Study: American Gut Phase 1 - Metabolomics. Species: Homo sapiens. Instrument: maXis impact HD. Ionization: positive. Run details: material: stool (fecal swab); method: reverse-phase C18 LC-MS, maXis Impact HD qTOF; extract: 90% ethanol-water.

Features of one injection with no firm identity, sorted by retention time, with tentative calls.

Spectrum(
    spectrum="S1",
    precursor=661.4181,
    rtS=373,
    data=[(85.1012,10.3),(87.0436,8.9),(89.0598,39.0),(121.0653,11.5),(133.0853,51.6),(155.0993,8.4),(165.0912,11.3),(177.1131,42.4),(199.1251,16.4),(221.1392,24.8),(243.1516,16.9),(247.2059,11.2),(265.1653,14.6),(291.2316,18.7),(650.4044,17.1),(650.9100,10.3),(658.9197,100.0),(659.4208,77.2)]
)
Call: Small ions: 165.0912 C10H13O2+, 121.0653 C8H9O+, 89.0598 C4H9O2+, 85.1012 C6H13+. Formula: undetermined. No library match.

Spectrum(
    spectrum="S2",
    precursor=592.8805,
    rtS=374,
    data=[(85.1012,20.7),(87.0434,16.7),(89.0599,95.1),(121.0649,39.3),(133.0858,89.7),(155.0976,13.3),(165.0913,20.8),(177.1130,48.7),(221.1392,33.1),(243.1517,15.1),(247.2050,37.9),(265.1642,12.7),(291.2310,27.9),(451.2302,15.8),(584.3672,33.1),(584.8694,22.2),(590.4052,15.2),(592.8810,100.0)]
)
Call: Small ions: 165.0913 C10H13O2+, 133.0858 C6H13O3+, 121.0649 C8H9O+, 89.0599 C4H9O2+, 85.1012 C6H13+. Formula: undetermined. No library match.

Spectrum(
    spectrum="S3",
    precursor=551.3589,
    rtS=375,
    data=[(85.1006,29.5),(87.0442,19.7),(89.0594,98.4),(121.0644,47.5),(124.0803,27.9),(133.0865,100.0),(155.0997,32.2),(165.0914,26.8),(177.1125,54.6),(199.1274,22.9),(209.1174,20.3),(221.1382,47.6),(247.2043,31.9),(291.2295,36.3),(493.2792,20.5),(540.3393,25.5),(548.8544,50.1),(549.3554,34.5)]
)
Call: Tentative composition C31H51O8+. A better scan would help confirm this.
Peak formulas, by exact mass: 85.1006 = C6H13+; 87.0442 = C4H7O2+; 121.0644 = C8H9O+; 165.0914 = C10H13O2+; 209.1174 = C12H17O3+; 493.2792 = C27H41O8+

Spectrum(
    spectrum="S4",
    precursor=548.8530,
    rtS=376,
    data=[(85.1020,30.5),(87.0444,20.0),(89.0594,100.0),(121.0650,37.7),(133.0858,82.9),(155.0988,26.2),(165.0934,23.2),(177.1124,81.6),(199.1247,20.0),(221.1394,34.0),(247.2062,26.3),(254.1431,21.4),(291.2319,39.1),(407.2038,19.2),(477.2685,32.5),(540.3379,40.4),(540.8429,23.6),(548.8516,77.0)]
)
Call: Small ions: 133.0858 C6H13O3+, 121.0650 C8H9O+, 89.0594 C4H9O2+, 87.0444 C4H7O2+. Formula: undetermined. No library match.

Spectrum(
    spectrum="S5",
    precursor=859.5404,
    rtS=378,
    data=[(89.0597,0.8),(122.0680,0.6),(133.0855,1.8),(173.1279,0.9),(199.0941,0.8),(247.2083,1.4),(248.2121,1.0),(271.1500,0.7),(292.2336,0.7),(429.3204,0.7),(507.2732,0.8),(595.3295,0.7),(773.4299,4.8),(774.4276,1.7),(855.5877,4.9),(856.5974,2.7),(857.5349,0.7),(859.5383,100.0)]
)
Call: Tentative composition C43H80NaO15+.

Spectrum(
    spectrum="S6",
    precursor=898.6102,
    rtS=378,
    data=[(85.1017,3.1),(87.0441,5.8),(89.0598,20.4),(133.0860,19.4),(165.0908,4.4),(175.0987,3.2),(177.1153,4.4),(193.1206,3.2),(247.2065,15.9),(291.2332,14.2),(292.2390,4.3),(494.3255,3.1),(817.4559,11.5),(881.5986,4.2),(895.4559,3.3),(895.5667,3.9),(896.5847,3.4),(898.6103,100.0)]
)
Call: Tentative composition C45H88NO16+.
Peak formulas, by exact mass: 85.1017 = C6H13+; 87.0441 = C4H7O2+; 89.0598 = C4H9O2+; 133.0860 = C6H13O3+; 165.0908 = C10H13O2+; 175.0987 = C11H13NO+•; 177.1153 = C11H15NO+•; 247.2065 = C17H27O+; 898.6103 = C45H88NO16+ precursor

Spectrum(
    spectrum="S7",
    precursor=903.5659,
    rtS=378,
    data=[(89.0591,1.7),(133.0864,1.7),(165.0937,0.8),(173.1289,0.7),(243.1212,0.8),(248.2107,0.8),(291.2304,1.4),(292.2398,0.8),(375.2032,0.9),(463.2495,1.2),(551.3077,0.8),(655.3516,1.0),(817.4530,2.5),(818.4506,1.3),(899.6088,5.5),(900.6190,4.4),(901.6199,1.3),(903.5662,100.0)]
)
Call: Tentative composition C45H84NaO16+. This ion alone may not settle the call.

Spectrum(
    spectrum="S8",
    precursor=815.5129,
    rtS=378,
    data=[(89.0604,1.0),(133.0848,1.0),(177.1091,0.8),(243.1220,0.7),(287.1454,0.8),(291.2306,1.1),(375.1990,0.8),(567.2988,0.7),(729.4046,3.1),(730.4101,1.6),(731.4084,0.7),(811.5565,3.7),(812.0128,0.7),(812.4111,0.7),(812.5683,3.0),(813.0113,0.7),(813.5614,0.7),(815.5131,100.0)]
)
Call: Tentative composition C41H76NaO14+. This ion alone may not settle the call.
